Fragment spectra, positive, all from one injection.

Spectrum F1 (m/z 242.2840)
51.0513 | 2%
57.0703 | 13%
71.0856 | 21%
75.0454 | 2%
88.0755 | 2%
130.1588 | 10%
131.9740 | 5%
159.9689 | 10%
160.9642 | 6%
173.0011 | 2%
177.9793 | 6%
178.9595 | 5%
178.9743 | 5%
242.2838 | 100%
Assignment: Ion formula C16H36N+; adduct and structure open. Retention time: 10.4 min.

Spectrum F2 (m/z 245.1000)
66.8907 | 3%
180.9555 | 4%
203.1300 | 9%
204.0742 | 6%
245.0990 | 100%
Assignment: Tentative composition C10H14N4NaO2+. Another ion of the same compound would help confirm this. Retention time: 11.1 min.

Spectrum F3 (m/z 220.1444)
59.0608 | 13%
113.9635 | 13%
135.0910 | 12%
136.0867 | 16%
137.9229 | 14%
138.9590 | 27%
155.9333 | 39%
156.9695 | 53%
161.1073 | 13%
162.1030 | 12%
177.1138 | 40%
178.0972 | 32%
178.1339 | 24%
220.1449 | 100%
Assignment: Tentative composition C12H18N3O+. This spectrum alone may not be enough to confirm it. (p = 0.57). Retention time: 11.0 min.
Peak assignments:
- 220.1449: precursor
- 178.1339: C10H16N3+ (C2H2O lost)
- 178.0972: C9H12N3O+ (C3H6 lost)
- 162.1030: C9H12N3+ (C3H6O lost)
- 161.1073: C10H13N2+ (C2H5NO lost)
- 136.0867: C7H10N3+ (C5H8O lost)
- 135.0910: C8H11N2+ (C4H7NO lost)
- 59.0608: C2H7N2+

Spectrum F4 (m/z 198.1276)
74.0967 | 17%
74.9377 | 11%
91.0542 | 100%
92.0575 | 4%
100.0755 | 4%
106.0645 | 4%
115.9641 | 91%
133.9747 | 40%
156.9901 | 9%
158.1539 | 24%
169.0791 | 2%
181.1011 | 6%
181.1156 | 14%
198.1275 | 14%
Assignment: Ion formula C14H16N+; adduct and structure open. Much of the strong signal is not assigned to this ion. Retention time: 11.0 min.

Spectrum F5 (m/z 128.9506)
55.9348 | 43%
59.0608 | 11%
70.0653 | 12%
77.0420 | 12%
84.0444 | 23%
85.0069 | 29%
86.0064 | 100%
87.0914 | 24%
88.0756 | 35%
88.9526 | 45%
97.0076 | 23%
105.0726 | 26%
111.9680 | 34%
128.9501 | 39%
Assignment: Likely inorganic or metal-containing ion. This scan alone may not settle the call. (p = 0.78). Retention time: 10.1 min.

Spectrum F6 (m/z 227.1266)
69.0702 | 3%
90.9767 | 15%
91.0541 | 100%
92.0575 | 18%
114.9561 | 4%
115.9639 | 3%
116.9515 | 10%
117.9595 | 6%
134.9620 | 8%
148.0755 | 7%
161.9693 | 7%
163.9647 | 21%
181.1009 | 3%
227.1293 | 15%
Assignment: Tentative composition C12H19O4+. This spectrum alone may not be enough to confirm it. (p = 0.68). Retention time: 10.5 min.
Peak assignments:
- 227.1293: precursor
- 91.0541: C7H7+
Structure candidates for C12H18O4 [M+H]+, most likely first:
- 1,6-Bis(acryloyloxy)hexane, C=CC(=O)OCCCCCCOC(=O)C=C: 0.29
- (3-methyl-5-prop-2-enoyloxypentyl) prop-2-enoate, C=CC(=O)OCCC(C)CCOC(=O)C=C: 0.05
- 5-prop-2-enoyloxyhexyl prop-2-enoate, C=CC(=O)OCCCCC(C)OC(=O)C=C: 0.03
- something else: 0.63

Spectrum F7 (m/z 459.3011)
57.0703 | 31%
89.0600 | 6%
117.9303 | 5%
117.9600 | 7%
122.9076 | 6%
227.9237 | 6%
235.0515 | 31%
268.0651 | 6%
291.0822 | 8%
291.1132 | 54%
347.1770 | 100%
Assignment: Likely formula C28H43O3P ([M+H]+, ion C28H44O3P+). Likely class: Benzene and substituted derivatives. (p = 0.86). Retention time: 10.9 min.
Peak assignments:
- 347.1770: C20H28O3P+
- 291.1132: C16H20O3P+
- 235.0515: C12H12O3P+
- 57.0703: C4H9+
Structure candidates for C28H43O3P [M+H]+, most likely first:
- bis(2,4-ditert-butylphenyl) hydrogen phosphite, CC(C)(C)c1ccc(OP(O)Oc2ccc(C(C)(C)C)cc2C(C)(C)C)c(C(C)(C)C)c1: 0.29
- bis(3,5-ditert-butylphenyl) hydrogen phosphite, CC(C)(C)c1cc(OP(O)Oc2cc(C(C)(C)C)cc(C(C)(C)C)c2)cc(C(C)(C)C)c1: 0.03
- bis(3,4-ditert-butylphenyl) hydrogen phosphite, CC(C)(C)c1ccc(OP(O)Oc2ccc(C(C)(C)C)c(C(C)(C)C)c2)cc1C(C)(C)C: 0.03
- something else: 0.65

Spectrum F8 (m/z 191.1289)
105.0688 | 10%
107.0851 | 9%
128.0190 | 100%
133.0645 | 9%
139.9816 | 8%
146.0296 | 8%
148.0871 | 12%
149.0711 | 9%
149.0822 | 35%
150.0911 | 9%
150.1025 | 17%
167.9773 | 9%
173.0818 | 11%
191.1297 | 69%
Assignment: Tentative composition C10H15N4+. This spectrum alone may not be enough to confirm it. Retention time: 10.3 min.

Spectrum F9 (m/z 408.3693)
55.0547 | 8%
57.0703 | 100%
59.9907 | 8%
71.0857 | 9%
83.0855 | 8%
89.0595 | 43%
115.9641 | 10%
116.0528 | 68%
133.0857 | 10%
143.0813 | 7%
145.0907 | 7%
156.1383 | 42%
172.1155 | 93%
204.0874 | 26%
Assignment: Tentative composition C22H50NO5+. Another ion of the same compound would help confirm this. Retention time: 10.9 min.

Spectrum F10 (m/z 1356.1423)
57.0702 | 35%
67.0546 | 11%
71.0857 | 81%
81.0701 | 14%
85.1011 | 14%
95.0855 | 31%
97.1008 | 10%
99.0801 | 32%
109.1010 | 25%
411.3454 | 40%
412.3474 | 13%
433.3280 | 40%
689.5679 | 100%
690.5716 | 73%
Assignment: Ion formula C82H156NaO12+; adduct and structure open. Likely class: Glycerolipids. Another ion of the same compound would help confirm this. (p = 0.94). Retention time: 10.7 min.
Peak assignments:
- 109.1010: C8H13+
- 99.0801: C6H11O+
- 97.1008: C7H13+
- 95.0855: C7H11+
- 85.1011: C6H13+
- 81.0701: C6H9+
- 71.0857: C5H11+
- 67.0546: C5H7+
- 57.0702: C4H9+

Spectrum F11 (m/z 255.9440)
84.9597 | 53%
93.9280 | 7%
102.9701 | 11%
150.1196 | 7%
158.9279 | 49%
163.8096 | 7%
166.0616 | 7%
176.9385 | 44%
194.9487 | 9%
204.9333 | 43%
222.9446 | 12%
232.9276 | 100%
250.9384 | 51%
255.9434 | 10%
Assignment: Likely inorganic or metal-containing ion. (p = 0.80). Retention time: 10.2 min.

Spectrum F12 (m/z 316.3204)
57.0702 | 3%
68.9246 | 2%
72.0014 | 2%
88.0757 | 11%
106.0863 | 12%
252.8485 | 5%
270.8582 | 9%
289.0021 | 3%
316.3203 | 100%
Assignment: Tentative composition C19H42NO2+. (p = 0.56). Retention time: 10.4 min.
Peak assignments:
- 316.3203: precursor
- 106.0863: C4H12NO2+
- 88.0757: C4H10NO+
- 57.0702: C4H9+
Structure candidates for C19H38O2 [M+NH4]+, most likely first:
- FA 19:0, CCCCCCCCCCCCCCCCCCC(=O)O: 0.30
- something else: 0.70

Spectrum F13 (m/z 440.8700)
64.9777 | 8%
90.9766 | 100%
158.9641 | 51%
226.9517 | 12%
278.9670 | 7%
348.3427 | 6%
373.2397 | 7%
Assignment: Likely inorganic or metal-containing ion. (p = 0.80). Retention time: 11.4 min.

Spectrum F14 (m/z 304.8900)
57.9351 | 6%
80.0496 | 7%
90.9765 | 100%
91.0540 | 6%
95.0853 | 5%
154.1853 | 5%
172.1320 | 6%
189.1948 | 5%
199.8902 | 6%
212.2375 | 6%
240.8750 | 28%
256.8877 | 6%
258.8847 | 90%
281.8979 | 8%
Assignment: Likely inorganic or metal-containing ion. (p = 0.80). Retention time: 10.5 min.

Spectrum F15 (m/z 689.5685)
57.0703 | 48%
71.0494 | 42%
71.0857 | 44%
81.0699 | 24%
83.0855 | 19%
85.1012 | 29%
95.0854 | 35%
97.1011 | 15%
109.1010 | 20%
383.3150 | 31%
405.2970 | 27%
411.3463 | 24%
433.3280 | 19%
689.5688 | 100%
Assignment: Tentative composition C41H78NaO6+. Retention time: 11.5 min.
Peak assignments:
- 689.5688: precursor
- 433.3280: C25H46NaO4+
- 405.2970: C23H42NaO4+
- 109.1010: C8H13+
- 97.1011: C7H13+
- 95.0854: C7H11+
- 85.1012: C6H13+
- 83.0855: C6H11+
- 81.0699: C6H9+
- 71.0857: C5H11+
- 71.0494: C4H7O+
- 57.0703: C4H9+

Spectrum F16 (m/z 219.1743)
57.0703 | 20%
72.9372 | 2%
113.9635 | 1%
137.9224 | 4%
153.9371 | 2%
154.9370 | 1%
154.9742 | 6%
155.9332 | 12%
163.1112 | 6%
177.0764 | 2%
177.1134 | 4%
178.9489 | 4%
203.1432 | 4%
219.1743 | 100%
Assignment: Ion formula C15H23O+; adduct and structure open. This scan alone may not settle the call. Retention time: 10.7 min.

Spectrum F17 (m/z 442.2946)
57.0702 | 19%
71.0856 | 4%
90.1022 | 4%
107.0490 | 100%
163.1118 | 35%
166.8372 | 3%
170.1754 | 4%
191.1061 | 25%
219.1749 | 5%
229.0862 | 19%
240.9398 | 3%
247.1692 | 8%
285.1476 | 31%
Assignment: Likely formula C27H36O4 ([M+NH4]+, ion C27H40NO4+). This scan alone may not settle the call. (p = 0.89). Retention time: 10.8 min.
Peak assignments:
- 285.1476: C18H21O3+
- 247.1692: C16H23O2+
- 229.0862: C14H13O3+
- 219.1749: C15H23O+
- 191.1061: C12H15O2+
- 163.1118: C11H15O+
- 107.0490: C7H7O+
- 71.0856: C5H11+
- 57.0702: C4H9+

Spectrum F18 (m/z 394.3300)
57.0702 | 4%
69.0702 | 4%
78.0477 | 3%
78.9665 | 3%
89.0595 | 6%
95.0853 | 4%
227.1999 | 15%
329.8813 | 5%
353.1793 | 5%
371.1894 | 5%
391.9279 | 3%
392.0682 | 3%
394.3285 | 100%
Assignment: Tentative composition C22H45NNaO3+. Another ion of the same compound would help confirm this. (p = 0.89). Retention time: 10.7 min.
Peak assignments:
- 394.3285: precursor
- 227.1999: C14H27O2+
- 95.0853: C7H11+
- 69.0702: C5H9+
- 57.0702: C4H9+

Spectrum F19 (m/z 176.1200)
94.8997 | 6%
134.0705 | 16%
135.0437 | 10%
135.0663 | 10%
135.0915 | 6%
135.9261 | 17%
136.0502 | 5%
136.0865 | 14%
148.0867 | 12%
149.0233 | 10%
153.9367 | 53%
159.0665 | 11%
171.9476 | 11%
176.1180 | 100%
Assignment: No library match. No formula scored well. Retention time: 10.6 min.

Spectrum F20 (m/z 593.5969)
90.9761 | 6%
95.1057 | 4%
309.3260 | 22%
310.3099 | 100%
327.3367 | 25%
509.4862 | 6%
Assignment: Likely CCCCCCCCCCCCCCCCCC(=O)NCCNC(=O)CCCCCCCCCCCCCCCCC or a close isomer (C38H76N2O2, [M+H]+). Likely class: Fatty Acyls. (p = 0.74). Retention time: 11.3 min.
Peak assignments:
- 327.3367: C20H43N2O+
- 310.3099: C20H40NO+
- 309.3260: C20H41N2+
Structure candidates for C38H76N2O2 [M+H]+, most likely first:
- CCCCCCCCCCCCCCCCCC(=O)NCCNC(=O)CCCCCCCCCCCCCCCCC: 0.74
- something else: 0.26

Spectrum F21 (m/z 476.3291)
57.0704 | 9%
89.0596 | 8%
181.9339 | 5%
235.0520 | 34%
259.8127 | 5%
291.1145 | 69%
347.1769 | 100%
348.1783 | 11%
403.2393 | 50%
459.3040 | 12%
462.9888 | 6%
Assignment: Tentative composition C28H47NO3P+. Likely class: Benzene and substituted derivatives. (p = 0.81). Retention time: 11.1 min.
Peak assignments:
- 459.3040: C28H44O3P+ (NH3 lost)
- 403.2393: C24H36O3P+ (C4H11N lost)
- 347.1769: C20H28O3P+
- 291.1145: C16H20O3P+
- 57.0704: C4H9+
Structure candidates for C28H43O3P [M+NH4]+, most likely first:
- bis(2,4-ditert-butylphenyl) hydrogen phosphite, CC(C)(C)c1ccc(OP(O)Oc2ccc(C(C)(C)C)cc2C(C)(C)C)c(C(C)(C)C)c1: 0.40
- something else: 0.60

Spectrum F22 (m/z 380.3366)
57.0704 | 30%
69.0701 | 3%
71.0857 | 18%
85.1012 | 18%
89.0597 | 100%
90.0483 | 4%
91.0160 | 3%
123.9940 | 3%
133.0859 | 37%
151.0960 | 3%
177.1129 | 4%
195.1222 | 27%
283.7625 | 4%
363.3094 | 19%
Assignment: Likely 3,6,9,12-Tetraoxatetracosan-1-ol, CCCCCCCCCCCCOCCOCCOCCOCCO or a close isomer (C20H42O5, [M+NH4]+). Likely class: Organooxygen compounds. (p = 0.80). Retention time: 10.8 min.
Peak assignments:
- 363.3094: C20H43O5+ (NH3 lost)
- 195.1222: C8H19O5+
- 85.1012: C6H13+
- 71.0857: C5H11+
- 57.0704: C4H9+
Structure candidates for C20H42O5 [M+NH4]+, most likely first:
- 3,6,9,12-Tetraoxatetracosan-1-ol, CCCCCCCCCCCCOCCOCCOCCOCCO: 0.80
- 2-[2-[2-[2-(5-methylundecoxy)ethoxy]ethoxy]ethoxy]ethanol, CCCCCCC(C)CCCCOCCOCCOCCOCCO: 0.05
- something else: 0.15

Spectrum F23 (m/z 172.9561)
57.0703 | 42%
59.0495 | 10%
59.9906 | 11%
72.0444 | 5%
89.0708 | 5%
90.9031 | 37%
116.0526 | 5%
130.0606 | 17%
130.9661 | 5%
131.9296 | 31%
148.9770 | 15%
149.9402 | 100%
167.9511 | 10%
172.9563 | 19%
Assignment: Likely inorganic or metal-containing ion. (p = 0.80). Retention time: 10.8 min.

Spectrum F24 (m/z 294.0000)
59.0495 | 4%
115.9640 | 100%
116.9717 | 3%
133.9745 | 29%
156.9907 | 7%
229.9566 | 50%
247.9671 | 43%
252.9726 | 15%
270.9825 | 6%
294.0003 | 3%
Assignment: Likely inorganic or metal-containing ion. (p = 0.80). Retention time: 10.9 min.

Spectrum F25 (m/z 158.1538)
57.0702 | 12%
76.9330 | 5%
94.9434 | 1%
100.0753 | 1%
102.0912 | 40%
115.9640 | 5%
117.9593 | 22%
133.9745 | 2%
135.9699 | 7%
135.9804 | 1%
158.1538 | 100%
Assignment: Likely formula C9H19NO ([M+H]+, ion C9H20NO+). (p = 0.86). Retention time: 10.9 min.
Peak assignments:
- 158.1538: precursor
- 102.0912: C5H12NO+ (C4H8 lost)
- 57.0702: C4H9+

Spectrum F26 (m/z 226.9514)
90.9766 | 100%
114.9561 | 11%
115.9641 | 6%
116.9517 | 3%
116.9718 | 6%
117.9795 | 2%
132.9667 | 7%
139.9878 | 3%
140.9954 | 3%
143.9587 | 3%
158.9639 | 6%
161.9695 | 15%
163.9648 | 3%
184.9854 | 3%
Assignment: Likely inorganic or metal-containing ion. (p = 0.80). Retention time: 11.1 min.

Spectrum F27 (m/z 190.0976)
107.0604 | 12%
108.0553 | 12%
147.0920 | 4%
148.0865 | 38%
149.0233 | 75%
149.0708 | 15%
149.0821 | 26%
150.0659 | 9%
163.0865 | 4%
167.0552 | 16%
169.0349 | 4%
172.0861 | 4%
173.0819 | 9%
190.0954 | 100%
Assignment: Likely formula C10H11N3O ([M+H]+, ion C10H12N3O+). (p = 0.79). Retention time: 10.7 min.
Peak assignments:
- 190.0954: precursor
- 172.0861: C10H10N3+ (H2O lost)
- 163.0865: C9H11N2O+ (HCN lost)
- 150.0659: C7H8N3O+ (C3H4 lost)
- 149.0708: C8H9N2O+ (C2H3N lost)
- 148.0865: C8H10N3+ (C2H2O lost)
- 147.0920: C9H11N2+ (HNCO lost)
- 108.0553: C5H6N3+ (C5H6O lost)
- 107.0604: C6H7N2+ (C4H5NO lost)
Structure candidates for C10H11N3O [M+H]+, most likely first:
- 2-(4-aminophenyl)-5-methyl-4H-pyrazol-3-one, CC1=NN(c2ccc(N)cc2)C(=O)C1: 0.10
- something else: 0.90

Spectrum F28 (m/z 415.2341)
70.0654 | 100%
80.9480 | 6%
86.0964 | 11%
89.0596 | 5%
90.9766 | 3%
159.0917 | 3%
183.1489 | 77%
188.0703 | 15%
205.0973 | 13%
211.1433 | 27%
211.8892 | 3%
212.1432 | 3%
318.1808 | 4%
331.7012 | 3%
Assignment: Tentatively CCC(C)C(NC(=O)C1CCCN1)C(=O)NC(Cc1c[nH]c2ccccc12)C(=O)O or a related isomer (C22H30N4O4, [M+H]+). (p = 0.53). Retention time: 10.1 min.
Peak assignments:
- 318.1808: C17H24N3O3+ (C5H7NO lost)
- 211.1433: C11H19N2O2+
- 205.0973: C11H13N2O2+
- 188.0703: C11H10NO2+
- 183.1489: C10H19N2O+
- 86.0964: C5H12N+
- 70.0654: C4H8N+
Structure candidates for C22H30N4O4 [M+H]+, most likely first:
- CC(C)CC(NC(=O)C1CCCN1)C(=O)NC(Cc1c[nH]c2ccccc12)C(=O)O: 0.23
- CCC(C)C(NC(=O)C1CCCN1)C(=O)NC(Cc1c[nH]c2ccccc12)C(=O)O: 0.10
- something else: 0.67

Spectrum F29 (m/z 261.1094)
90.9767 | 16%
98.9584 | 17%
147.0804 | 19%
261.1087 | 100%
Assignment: Tentative composition C13H18NaO4+. Retention time: 11.5 min.

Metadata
Mass spectrometer: Q Exactive
Method: C18 RP-UHPLC positive, Q Exactive
Run type: blank
Project: cheese cultures - Jan 2018
Repository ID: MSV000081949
